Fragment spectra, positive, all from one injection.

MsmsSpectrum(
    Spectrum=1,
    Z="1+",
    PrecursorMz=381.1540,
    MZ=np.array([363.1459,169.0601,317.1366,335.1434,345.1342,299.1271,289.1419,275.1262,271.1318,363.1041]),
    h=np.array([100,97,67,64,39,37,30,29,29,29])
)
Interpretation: Mass differences fit CH2O2 + H2O to 317.1366. Fragments with one fitting formula: 169.0601 C7H9N2O3+. tR 4.1 min.

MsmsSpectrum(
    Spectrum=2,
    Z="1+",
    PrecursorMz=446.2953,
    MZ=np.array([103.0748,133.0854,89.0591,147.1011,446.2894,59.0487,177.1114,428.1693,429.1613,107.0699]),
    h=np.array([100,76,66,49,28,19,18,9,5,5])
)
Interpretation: Peaks explained: 133.0854 C6H13O3+, 103.0748 C5H11O2+. Likely nonaethylene glycol monomethyl ether, COCCOCCOCCOCCOCCOCCOCCOCCOCCO (C19H40O10, [M+NH4]+). (p = 0.73). tR 4.1 min.
Structure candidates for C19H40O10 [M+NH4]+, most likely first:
- nonaethylene glycol monomethyl ether, COCCOCCOCCOCCOCCOCCOCCOCCOCCO (0.73)
- other (0.27)

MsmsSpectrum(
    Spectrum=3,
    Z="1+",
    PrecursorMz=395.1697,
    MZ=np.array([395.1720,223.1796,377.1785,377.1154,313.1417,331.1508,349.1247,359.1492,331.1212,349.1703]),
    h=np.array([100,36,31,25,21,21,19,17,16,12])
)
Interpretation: C20H27O8+; most likely C20H26O8 as [M+H]+. No structure assigned. tR 4.1 min.

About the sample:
Source given for the study: environmental samples
MS platform: LTQ Orbitrap Elite
Extract: PPL solid-phase extraction
Method: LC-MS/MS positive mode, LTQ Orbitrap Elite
Latitude and longitude as deposited: 32.63 N, 117.14 W
Setting: surf zone
Material: seawater or river water
Title: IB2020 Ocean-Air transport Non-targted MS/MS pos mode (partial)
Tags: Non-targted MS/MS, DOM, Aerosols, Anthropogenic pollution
